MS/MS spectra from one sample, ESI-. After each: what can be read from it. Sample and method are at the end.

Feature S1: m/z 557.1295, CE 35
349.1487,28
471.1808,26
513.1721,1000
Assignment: Best ion formula, uncertain: C27H25O13-. A better scan would help confirm this. Some main peaks are unassigned, so the spectrum may be mixed. Eluted at 3371 s.

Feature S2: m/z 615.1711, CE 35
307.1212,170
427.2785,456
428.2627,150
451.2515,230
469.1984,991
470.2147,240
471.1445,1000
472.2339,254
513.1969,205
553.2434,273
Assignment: The ion is C30H31O14-. A better scan would help confirm this. Some main peaks are unassigned, so the spectrum may be mixed. Eluted at 3363 s.

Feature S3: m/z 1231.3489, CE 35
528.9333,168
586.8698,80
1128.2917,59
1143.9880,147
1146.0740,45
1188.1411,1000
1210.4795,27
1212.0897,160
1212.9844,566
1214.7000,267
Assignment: Best ion formula, uncertain: C60H63O28-. Another ion of the same compound would help confirm this. Some main peaks are unassigned, so the spectrum may be mixed. Eluted at 3364 s.

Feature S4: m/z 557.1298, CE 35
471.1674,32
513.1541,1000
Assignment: Best ion formula, uncertain: C27H25O13-. A better scan would help confirm this. Some main peaks are unassigned, so the spectrum may be mixed. Eluted at 3370 s.

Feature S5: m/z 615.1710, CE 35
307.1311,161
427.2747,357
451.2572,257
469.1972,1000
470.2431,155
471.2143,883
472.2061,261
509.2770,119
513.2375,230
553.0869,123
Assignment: The ion is C30H31O14-. A better scan would help confirm this. Some main peaks are unassigned, so the spectrum may be mixed. Eluted at 3361 s.

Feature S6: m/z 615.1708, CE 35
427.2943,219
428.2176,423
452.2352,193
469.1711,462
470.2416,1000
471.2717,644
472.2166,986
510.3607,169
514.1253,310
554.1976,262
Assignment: The ion is C30H31O14-. A better scan would help confirm this. Some main peaks are unassigned, so the spectrum may be mixed. Eluted at 3357 s.

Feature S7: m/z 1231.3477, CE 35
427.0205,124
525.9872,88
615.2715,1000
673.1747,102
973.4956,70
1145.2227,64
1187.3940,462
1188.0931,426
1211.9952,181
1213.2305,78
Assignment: Best ion formula, uncertain: C60H63O28-. Another ion of the same compound would help confirm this. Some main peaks are unassigned, so the spectrum may be mixed. Eluted at 3361 s.

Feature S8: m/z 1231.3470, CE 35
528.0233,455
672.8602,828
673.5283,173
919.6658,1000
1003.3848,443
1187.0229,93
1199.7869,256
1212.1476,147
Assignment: Best ion formula, uncertain: C60H63O28-. Another ion of the same compound would help confirm this. Some main peaks are unassigned, so the spectrum may be mixed. Eluted at 3358 s.

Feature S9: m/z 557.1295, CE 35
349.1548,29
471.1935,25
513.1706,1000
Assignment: Best ion formula, uncertain: C27H25O13-. A better scan would help confirm this. Some main peaks are unassigned, so the spectrum may be mixed. Eluted at 3368 s.

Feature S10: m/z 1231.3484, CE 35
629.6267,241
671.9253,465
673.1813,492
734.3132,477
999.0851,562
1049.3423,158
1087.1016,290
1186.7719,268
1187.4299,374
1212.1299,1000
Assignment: Best ion formula, uncertain: C60H63O28-. Another ion of the same compound would help confirm this. Some main peaks are unassigned, so the spectrum may be mixed. Eluted at 3362 s.

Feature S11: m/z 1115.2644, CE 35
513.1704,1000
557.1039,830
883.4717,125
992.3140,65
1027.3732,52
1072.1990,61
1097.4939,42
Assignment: Best ion formula, uncertain: C54H51O26-. A better scan would help confirm this. Eluted at 3380 s.
Assigned peaks: 513.1704: C34H25O5-

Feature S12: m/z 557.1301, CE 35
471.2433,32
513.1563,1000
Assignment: Best ion formula, uncertain: C27H25O13-. A better scan would help confirm this. Some main peaks are unassigned, so the spectrum may be mixed. Eluted at 3382 s.

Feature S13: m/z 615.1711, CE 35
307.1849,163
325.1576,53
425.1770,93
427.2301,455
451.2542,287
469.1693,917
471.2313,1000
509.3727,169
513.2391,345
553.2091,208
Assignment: The ion is C30H31O14-. A better scan would help confirm this. Some main peaks are unassigned, so the spectrum may be mixed. Eluted at 3362 s.

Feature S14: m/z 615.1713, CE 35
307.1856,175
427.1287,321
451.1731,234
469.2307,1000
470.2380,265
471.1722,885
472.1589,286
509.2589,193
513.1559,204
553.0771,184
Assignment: The ion is C30H31O14-. A better scan would help confirm this. Some main peaks are unassigned, so the spectrum may be mixed. Eluted at 3365 s.

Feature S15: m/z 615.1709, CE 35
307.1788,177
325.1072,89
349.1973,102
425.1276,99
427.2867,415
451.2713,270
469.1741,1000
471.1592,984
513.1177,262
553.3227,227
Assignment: The ion is C30H31O14-. A better scan would help confirm this. Some main peaks are unassigned, so the spectrum may be mixed. Eluted at 3366 s.

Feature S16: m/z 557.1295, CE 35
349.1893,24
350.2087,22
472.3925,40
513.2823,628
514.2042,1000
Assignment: Best ion formula, uncertain: C27H25O13-. A better scan would help confirm this. Some main peaks are unassigned, so the spectrum may be mixed. Eluted at 3375 s.

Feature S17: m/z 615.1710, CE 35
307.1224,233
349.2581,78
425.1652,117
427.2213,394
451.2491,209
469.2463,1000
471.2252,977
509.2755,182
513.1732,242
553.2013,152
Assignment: The ion is C30H31O14-. A better scan would help confirm this. Some main peaks are unassigned, so the spectrum may be mixed. Eluted at 3360 s.

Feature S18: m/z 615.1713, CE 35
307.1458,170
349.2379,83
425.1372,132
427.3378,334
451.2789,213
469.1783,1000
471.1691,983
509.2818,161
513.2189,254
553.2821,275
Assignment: The ion is C30H31O14-. A better scan would help confirm this. Some main peaks are unassigned, so the spectrum may be mixed. Eluted at 3364 s.

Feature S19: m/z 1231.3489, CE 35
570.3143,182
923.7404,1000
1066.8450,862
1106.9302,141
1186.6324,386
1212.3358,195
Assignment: Best ion formula, uncertain: C60H63O28-. Another ion of the same compound would help confirm this. Some main peaks are unassigned, so the spectrum may be mixed. Eluted at 3364 s.

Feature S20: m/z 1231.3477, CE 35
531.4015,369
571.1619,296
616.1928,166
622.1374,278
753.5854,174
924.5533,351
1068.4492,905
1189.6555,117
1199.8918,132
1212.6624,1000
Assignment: Best ion formula, uncertain: C60H63O28-. Another ion of the same compound would help confirm this. Some main peaks are unassigned, so the spectrum may be mixed. Eluted at 3361 s.

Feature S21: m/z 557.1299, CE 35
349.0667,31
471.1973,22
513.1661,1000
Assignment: Best ion formula, uncertain: C27H25O13-. A better scan would help confirm this. Some main peaks are unassigned, so the spectrum may be mixed. Eluted at 3378 s.

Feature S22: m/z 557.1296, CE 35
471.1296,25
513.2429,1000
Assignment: Best ion formula, uncertain: C27H25O13-. A better scan would help confirm this. Some main peaks are unassigned, so the spectrum may be mixed. Eluted at 3376 s.

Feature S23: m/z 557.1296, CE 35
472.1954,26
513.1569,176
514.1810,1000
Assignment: Best ion formula, uncertain: C27H25O13-. A better scan would help confirm this. Some main peaks are unassigned, so the spectrum may be mixed. Eluted at 3377 s.

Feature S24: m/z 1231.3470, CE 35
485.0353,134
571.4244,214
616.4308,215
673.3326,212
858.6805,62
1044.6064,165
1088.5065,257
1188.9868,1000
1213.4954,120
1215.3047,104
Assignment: Best ion formula, uncertain: C60H63O28-. Another ion of the same compound would help confirm this. Some main peaks are unassigned, so the spectrum may be mixed. Eluted at 3359 s.

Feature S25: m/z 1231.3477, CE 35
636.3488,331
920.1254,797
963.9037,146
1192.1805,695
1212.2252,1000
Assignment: Best ion formula, uncertain: C60H63O28-. Another ion of the same compound would help confirm this. Some main peaks are unassigned, so the spectrum may be mixed. Eluted at 3360 s.

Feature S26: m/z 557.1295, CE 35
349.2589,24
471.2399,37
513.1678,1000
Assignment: Best ion formula, uncertain: C27H25O13-. A better scan would help confirm this. Some main peaks are unassigned, so the spectrum may be mixed. Eluted at 3373 s.

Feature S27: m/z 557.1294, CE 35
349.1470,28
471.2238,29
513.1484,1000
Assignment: Best ion formula, uncertain: C27H25O13-. A better scan would help confirm this. Some main peaks are unassigned, so the spectrum may be mixed. Eluted at 3367 s.

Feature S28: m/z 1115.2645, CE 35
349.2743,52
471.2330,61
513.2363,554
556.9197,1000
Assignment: Best ion formula, uncertain: C54H51O26-. Another ion of the same compound would help confirm this. Some main peaks are unassigned, so the spectrum may be mixed. Eluted at 3384 s.

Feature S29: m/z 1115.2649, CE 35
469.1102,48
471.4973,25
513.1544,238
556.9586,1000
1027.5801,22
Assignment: Best ion formula, uncertain: C54H51O26-. A better scan would help confirm this. Some main peaks are unassigned, so the spectrum may be mixed. Eluted at 3382 s.

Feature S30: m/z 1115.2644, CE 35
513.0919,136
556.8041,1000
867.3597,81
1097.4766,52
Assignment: Best ion formula, uncertain: C54H51O26-. A better scan would help confirm this. Some main peaks are unassigned, so the spectrum may be mixed. Eluted at 3378 s.

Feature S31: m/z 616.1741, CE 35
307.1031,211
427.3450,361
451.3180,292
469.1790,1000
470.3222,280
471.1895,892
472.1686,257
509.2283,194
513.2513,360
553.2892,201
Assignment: Best ion formula, uncertain: C30H31O14-. What was isolated is the M+1 isotope of that ion. Eluted at 3367 s.

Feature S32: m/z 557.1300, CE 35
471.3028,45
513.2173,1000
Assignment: Best ion formula, uncertain: C27H25O13-. A better scan would help confirm this. Some main peaks are unassigned, so the spectrum may be mixed. Eluted at 3384 s.

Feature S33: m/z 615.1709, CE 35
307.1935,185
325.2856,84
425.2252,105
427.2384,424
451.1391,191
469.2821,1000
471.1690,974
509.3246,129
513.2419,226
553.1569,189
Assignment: The ion is C30H31O14-. A better scan would help confirm this. Some main peaks are unassigned, so the spectrum may be mixed. Eluted at 3358 s.

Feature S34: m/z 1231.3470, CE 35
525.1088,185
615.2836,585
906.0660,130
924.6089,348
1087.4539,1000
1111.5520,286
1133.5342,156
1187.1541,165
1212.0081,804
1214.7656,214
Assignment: Best ion formula, uncertain: C60H63O28-. Another ion of the same compound would help confirm this. Some main peaks are unassigned, so the spectrum may be mixed. Eluted at 3359 s.

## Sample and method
Listed for the study as a whole: Petroselinum crispum, blank sample
MS platform: LTQ-FT (Thermo Fisher Scientific)
This injection: cultivar: Paramount; treatment: cultivation shelf grown; tissue: shoot; organism: Petroselinum crispum
Data set: LC-MS analysis of parsley
